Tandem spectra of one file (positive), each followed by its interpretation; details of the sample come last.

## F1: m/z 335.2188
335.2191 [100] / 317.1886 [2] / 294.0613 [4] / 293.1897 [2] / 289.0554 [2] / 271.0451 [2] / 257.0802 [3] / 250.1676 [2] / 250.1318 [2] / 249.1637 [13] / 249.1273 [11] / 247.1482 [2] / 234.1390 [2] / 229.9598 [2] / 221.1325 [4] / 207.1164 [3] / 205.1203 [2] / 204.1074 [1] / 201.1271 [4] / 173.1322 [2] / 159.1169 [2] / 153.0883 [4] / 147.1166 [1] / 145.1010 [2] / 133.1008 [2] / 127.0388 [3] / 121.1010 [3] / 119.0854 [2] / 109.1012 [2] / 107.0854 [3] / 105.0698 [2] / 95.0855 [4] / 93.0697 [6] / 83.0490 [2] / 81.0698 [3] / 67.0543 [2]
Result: Ion formula C18H32NaO4+; adduct and structure open. A better scan would help confirm this. Observed at 348 s.

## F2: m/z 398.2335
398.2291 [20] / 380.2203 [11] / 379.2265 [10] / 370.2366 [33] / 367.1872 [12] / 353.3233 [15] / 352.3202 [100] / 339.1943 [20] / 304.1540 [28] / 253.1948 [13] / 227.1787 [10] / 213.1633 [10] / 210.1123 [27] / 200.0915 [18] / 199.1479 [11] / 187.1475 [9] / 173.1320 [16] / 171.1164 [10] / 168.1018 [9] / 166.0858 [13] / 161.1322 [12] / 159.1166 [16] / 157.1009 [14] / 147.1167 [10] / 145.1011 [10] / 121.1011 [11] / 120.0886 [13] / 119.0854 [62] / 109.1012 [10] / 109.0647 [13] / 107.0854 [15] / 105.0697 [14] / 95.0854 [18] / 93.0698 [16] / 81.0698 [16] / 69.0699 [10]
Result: Best ion formula, uncertain: C24H32NO4+. A better scan would help confirm this. Estimated probability 0.69. Observed at 349 s.
Fragment ions: m/z 69.0699 C5H9+ | m/z 81.0698 C6H9+ | m/z 93.0698 C7H9+ | m/z 95.0854 C7H11+ | m/z 105.0697 C8H9+ | m/z 107.0854 C8H11+ | m/z 109.0647 C7H9O+ | m/z 109.1012 C8H13+ | m/z 119.0854 C9H11+ | m/z 121.1011 C9H13+ | m/z 145.1011 C11H13+ | m/z 147.1167 C11H15+ | m/z 157.1009 C12H13+ | m/z 159.1166 C12H15+ | m/z 161.1322 C12H17+ | m/z 166.0858 C9H12NO2+ | m/z 168.1018 C9H14NO2+ | m/z 171.1164 C13H15+ | m/z 173.1320 C13H17+ | m/z 187.1475 C14H19+ | m/z 199.1479 C15H19+ | m/z 200.0915 C9H14NO4+ | m/z 210.1123 C11H16NO3+ | m/z 213.1633 C16H21+ | m/z 227.1787 C17H23+ | m/z 253.1948 C19H25+ | m/z 304.1540 C17H22NO4+ loss of C7H10 | m/z 339.1943 C22H27O3+ loss of C2H5NO | m/z 370.2366 C23H32NO3+ loss of CO | m/z 380.2203 C24H30NO3+ loss of H2O | m/z 398.2291 precursor
Possible structures for C24H31NO4 [M+H]+ (probability): Altercrasin E, CC=CC1C=C2C=CC3CC(C)CCC3C2(C)C(=O)C12C(=O)NC(C(C)O)C2=O 9% | CC=CC=CC1C=CC2CC(C)C=CC2C1(C)C(O)=C1C(=O)NC(C(C)O)C1=O (in silico) 6% | not listed 85%

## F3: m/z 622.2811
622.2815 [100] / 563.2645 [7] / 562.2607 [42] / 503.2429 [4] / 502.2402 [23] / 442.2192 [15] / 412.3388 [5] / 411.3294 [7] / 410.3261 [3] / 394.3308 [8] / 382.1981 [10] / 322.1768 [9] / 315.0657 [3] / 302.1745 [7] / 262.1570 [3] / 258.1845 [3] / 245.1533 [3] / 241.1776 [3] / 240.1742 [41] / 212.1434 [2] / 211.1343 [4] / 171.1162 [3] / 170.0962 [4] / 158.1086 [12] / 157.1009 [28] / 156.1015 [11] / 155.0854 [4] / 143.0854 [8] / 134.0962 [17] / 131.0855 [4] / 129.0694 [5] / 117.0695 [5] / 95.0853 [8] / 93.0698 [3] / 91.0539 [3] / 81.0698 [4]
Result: Mass differences fit C2H4O2 to 562.2607, C6H12O6 to 442.2192. Fragments with one fitting formula: 171.1162 C13H15+, 170.0962 C12H12N+, 157.1009 C12H13+, 156.1015 C8H14NO2+, 155.0854 C12H11+, 143.0854 C11H11+, 134.0962 C9H12N+, 131.0855 C10H11+, 129.0694 C10H9+, 117.0695 C9H9+, 95.0853 C7H11+, 93.0698 C7H9+, 91.0539 C7H7+, 81.0698 C6H9+. Observed at 349 s.

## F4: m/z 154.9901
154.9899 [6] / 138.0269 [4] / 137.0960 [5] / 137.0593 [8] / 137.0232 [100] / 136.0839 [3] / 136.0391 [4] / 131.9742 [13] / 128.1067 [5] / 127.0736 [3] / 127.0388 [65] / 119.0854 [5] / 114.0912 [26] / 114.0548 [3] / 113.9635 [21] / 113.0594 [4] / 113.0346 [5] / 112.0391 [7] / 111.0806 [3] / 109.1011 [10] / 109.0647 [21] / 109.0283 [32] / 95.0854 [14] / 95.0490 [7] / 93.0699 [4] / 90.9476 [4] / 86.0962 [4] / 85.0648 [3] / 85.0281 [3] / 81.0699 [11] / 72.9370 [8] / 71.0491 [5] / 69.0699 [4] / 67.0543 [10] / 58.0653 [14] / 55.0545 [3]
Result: Reads as iron adduct ion (FeC4H7N2O+). A better scan would help confirm this. Estimated probability 0.91. Observed at 350 s.

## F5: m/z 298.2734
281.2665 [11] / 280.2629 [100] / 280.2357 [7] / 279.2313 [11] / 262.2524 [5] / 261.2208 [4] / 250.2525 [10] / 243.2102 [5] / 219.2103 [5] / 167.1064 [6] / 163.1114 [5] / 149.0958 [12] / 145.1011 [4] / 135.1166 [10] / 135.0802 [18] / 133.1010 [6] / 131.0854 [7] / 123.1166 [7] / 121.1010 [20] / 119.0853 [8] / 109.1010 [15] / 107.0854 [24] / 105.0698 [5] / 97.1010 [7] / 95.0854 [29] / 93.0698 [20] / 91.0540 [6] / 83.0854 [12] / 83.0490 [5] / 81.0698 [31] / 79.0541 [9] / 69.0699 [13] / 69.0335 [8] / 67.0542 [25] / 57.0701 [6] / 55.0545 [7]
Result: A weak lead: SPB 18:2;O2, C18H35NO2, [M+H]+. Estimated probability 0.51. Observed at 350 s.
Fragment ions: m/z 55.0545 C4H7+ | m/z 57.0701 C4H9+ | m/z 67.0542 C5H7+ | m/z 69.0335 C4H5O+ | m/z 69.0699 C5H9+ | m/z 79.0541 C6H7+ | m/z 81.0698 C6H9+ | m/z 83.0490 C5H7O+ | m/z 83.0854 C6H11+ | m/z 91.0540 C7H7+ | m/z 93.0698 C7H9+ | m/z 95.0854 C7H11+ | m/z 97.1010 C7H13+ | m/z 105.0698 C8H9+ | m/z 107.0854 C8H11+ | m/z 109.1010 C8H13+ | m/z 119.0853 C9H11+ | m/z 121.1010 C9H13+ | m/z 123.1166 C9H15+ | m/z 131.0854 C10H11+ | m/z 133.1010 C10H13+ | m/z 135.0802 C9H11O+ | m/z 135.1166 C10H15+ | m/z 145.1011 C11H13+ | m/z 149.0958 C10H13O+ | m/z 163.1114 C11H15O+ | m/z 219.2103 C16H27+ loss of C2H9NO2 | m/z 250.2525 C17H32N+ loss of CH4O2 | m/z 262.2524 C18H32N+ loss of 2 H2O | m/z 280.2629 C18H34NO+ loss of H2O

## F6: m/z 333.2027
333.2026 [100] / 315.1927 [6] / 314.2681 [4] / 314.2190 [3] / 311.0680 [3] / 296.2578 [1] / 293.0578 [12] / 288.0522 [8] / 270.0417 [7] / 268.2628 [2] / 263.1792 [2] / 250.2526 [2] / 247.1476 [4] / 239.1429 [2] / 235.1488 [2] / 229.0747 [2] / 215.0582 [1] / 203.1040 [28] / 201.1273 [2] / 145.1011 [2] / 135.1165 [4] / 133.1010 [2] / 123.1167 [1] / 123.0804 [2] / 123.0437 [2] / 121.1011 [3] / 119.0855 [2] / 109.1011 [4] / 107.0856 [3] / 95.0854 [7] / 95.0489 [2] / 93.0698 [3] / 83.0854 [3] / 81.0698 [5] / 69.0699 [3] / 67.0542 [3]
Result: Likely formula C18H30O4 ([M+Na]+, ion C18H30NaO4+). A better scan would help confirm this. Estimated probability 0.90. Observed at 351 s.
Fragment ions: m/z 67.0542 C5H7+ | m/z 69.0699 C5H9+ | m/z 81.0698 C6H9+ | m/z 83.0854 C6H11+ | m/z 93.0698 C7H9+ | m/z 95.0489 C6H7O+ | m/z 95.0854 C7H11+ | m/z 107.0856 C8H11+ | m/z 109.1011 C8H13+ | m/z 119.0855 C9H11+ | m/z 121.1011 C9H13+ | m/z 123.0437 C7H7O2+ | m/z 123.0804 C8H11O+ | m/z 123.1167 C9H15+ | m/z 133.1010 C10H13+ | m/z 135.1165 C10H15+ | m/z 145.1011 C11H13+ | m/z 203.1040 C11H16NaO2+ | m/z 315.1927 C18H28NaO3+ loss of H2O | m/z 333.2026 precursor

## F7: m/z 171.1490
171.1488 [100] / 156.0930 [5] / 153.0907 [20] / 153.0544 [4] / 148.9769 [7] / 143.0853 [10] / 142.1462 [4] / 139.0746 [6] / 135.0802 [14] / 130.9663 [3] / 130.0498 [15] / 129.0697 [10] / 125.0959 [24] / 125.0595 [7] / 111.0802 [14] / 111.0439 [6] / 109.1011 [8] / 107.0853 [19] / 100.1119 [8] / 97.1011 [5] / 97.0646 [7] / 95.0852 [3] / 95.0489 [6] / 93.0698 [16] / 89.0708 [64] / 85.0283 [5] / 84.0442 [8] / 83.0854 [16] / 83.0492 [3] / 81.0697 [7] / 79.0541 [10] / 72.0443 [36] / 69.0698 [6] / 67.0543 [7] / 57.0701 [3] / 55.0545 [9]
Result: Likely formula C9H18N2O ([M+H]+, ion C9H19N2O+). Estimated probability 0.87. Observed at 351 s.
Fragment ions: m/z 55.0545 C4H7+ | m/z 57.0701 C4H9+ | m/z 67.0543 C5H7+ | m/z 69.0698 C5H9+ | m/z 72.0443 C3H6NO+ loss of C6H13N | m/z 79.0541 C6H7+ loss of C3H12N2O | m/z 81.0697 C6H9+ loss of C3H10N2O | m/z 83.0492 C5H7O+ loss of C4H12N2 | m/z 83.0854 C6H11+ loss of C3H8N2O | m/z 84.0442 C4H6NO+ loss of C5H13N | m/z 89.0708 C3H9N2O+ loss of C6H10 | m/z 93.0698 C7H9+ loss of C2H10N2O | m/z 95.0852 C7H11+ loss of C2H8N2O | m/z 97.0646 C6H9O+ loss of C3H10N2 | m/z 97.1011 C7H13+ loss of C2H6N2O | m/z 100.1119 C6H14N+ loss of C3H5NO | m/z 107.0853 C8H11+ loss of CH8N2O | m/z 109.1011 C8H13+ loss of CH6N2O | m/z 111.0802 C7H11O+ loss of C2H8N2 | m/z 125.0959 C8H13O+ loss of CH6N2 | m/z 171.1488 precursor

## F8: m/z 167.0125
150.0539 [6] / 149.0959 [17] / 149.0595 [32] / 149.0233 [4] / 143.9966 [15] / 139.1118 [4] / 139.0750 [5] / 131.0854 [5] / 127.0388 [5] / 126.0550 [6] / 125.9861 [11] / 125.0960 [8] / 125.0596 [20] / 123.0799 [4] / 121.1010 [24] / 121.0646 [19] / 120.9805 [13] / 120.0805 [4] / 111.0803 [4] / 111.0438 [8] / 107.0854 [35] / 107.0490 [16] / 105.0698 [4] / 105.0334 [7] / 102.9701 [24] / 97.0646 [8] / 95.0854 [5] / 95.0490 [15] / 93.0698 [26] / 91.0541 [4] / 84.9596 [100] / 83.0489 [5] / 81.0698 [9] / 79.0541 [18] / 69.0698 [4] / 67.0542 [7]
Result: Reads as calcium adduct ion (CaC5H7N2O2+). Estimated probability 0.54. Observed at 352 s.

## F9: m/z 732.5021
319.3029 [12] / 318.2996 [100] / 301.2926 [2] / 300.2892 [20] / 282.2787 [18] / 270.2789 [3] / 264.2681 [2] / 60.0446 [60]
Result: Ranked ion formulas (unconfirmed): C42H70NO9+ (score 0.32, explains 87%). Fragments with one fitting formula: 60.0446 C2H6NO+. Observed at 355 s.

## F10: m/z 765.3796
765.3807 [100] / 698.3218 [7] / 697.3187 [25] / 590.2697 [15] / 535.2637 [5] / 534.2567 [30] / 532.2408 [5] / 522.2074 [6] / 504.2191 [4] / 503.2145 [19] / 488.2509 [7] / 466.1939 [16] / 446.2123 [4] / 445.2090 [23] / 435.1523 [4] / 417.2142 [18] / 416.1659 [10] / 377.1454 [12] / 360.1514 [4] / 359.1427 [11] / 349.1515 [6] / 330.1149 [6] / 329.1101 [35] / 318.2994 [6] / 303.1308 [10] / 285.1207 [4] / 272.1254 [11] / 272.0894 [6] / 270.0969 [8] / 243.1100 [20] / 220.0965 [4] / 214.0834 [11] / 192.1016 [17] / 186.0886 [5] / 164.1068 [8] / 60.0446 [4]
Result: Best ion formula, uncertain: C42H54N4NaO8+. This ion alone may not settle the call. Estimated probability 0.66. Observed at 356 s.
Fragment ions: m/z 60.0446 C2H6NO+ | m/z 164.1068 C10H14NO+ | m/z 186.0886 C10H13NNaO+ | m/z 192.1016 C11H14NO2+ | m/z 214.0834 C11H13NNaO2+ | m/z 220.0965 C12H14NO3+ | m/z 243.1100 C12H16N2NaO2+ | m/z 270.0969 C12H16NO6+ | m/z 272.0894 C13H15NNaO4+ | m/z 272.1254 C14H19NNaO3+ | m/z 285.1207 C14H18N2NaO3+ | m/z 303.1308 C14H20N2NaO4+ | m/z 318.2994 C18H40NO3+ | m/z 329.1101 C15H18N2NaO5+ | m/z 349.1515 C19H22N2NaO3+ | m/z 360.1514 C16H23N3NaO5+ | m/z 416.1659 C18H25N4NaO6+• | m/z 417.2142 C24H30N2NaO3+ | m/z 435.1523 C22H24N2NaO6+ | m/z 466.1939 C23H29N3NaO6+ | m/z 488.2509 C27H35N3NaO4+ | m/z 522.2074 C25H31N4NaO7+• | m/z 532.2408 C28H35N3NaO6+ | m/z 534.2567 C28H37N3NaO6+ | m/z 535.2637 C39H35O2+ | m/z 590.2697 C30H39N4NaO7+• | m/z 697.3187 C37H46N4NaO8+ loss of C5H8 | m/z 765.3807 precursor

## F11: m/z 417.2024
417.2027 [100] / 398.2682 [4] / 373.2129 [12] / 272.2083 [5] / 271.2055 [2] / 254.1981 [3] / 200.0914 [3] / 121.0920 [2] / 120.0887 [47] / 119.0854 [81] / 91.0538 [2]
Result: Likely formula C25H30O4 ([M+Na]+, ion C25H30NaO4+). This ion alone may not settle the call. Estimated probability 0.78. Observed at 356 s.
Fragment ions: m/z 119.0854 C9H11+ | m/z 373.2129 C24H30NaO2+ loss of CO2 | m/z 417.2027 precursor

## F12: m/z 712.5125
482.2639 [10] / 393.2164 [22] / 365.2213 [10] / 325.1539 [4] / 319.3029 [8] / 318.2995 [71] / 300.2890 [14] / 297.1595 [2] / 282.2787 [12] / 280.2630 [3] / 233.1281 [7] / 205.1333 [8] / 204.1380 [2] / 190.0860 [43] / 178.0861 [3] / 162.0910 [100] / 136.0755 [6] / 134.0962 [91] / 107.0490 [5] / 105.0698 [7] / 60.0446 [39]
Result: Fragments with one fitting formula: 136.0755 C8H10NO+, 134.0962 C9H12N+, 107.0490 C7H7O+, 105.0698 C8H9+, 60.0446 C2H6NO+. Observed at 357 s.

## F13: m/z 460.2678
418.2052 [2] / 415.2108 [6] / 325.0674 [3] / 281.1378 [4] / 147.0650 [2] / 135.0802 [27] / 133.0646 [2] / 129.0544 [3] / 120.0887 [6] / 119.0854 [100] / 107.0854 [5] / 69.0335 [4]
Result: Best ion formula, uncertain: C26H38NO6+. A better scan would help confirm this. Estimated probability 0.75. Observed at 358 s.
Fragment ions: m/z 69.0335 C4H5O+ | m/z 107.0854 C8H11+ | m/z 119.0854 C9H11+ | m/z 135.0802 C9H11O+ | m/z 415.2108 C24H31O6+ loss of C2H7N

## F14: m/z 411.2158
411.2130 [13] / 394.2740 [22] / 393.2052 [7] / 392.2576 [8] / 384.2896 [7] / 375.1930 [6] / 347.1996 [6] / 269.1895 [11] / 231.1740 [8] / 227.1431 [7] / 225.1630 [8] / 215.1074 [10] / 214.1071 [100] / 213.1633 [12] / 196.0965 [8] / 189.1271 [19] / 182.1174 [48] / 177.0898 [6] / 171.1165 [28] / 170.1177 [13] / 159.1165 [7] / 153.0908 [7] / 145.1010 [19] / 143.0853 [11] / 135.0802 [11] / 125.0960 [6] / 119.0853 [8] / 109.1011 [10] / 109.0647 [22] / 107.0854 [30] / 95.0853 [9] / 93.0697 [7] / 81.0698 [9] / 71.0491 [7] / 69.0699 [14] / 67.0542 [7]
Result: Best ion formula, uncertain: C25H31O5+. A better scan would help confirm this. Observed at 358 s.

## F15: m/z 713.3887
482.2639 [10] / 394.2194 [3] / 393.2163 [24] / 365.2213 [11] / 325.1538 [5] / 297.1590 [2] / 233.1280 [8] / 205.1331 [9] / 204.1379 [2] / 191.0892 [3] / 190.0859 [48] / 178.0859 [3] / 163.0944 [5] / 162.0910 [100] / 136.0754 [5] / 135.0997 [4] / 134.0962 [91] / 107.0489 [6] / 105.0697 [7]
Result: Best ion formula, uncertain: C41H53N4O7+. Estimated probability 0.56. Observed at 359 s.
Fragment ions: m/z 105.0697 C8H9+ | m/z 107.0489 C7H7O+ | m/z 134.0962 C9H12N+ | m/z 136.0754 C8H10NO+ | m/z 162.0910 C10H12NO+ | m/z 190.0859 C11H12NO2+ | m/z 205.1331 C12H17N2O+ | m/z 233.1280 C13H17N2O2+ | m/z 325.1538 C19H21N2O3+ | m/z 365.2213 C23H29N2O2+ | m/z 393.2163 C24H29N2O3+ | m/z 482.2639 C27H36N3O5+

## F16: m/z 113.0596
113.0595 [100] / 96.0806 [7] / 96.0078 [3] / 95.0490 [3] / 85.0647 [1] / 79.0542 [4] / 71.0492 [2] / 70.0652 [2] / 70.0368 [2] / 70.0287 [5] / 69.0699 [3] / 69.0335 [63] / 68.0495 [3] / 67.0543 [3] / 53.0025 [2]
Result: [M+H-H2O]+ of C6H10O3; best candidate, uncertain: (Hydroxyethyl)methacrylate, C=C(C)C(=O)OCCO. Estimated probability 0.67. Observed at 359 s.
Fragment ions: m/z 67.0543 C5H7+ loss of CH2O2 | m/z 69.0335 C4H5O+ loss of C2H4O | m/z 69.0699 C5H9+ loss of CO2 | m/z 95.0490 C6H7O+ loss of H2O | m/z 113.0595 precursor
Possible structures for C6H10O3 [M+H-H2O]+ (probability): (Hydroxyethyl)methacrylate, C=C(C)C(=O)OCCO 67% | not listed 33%

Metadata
Sample origin: Alternaria
MS platform: Q Exactive
Preparation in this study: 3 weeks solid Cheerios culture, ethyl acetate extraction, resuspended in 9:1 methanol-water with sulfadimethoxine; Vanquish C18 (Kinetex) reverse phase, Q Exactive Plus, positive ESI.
Material: fungal culture extract
Method: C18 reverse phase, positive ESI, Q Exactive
Time: 3 weeks
Extract: ethyl acetate
Title: Chemical and Genetic Fungal Diversity
Repository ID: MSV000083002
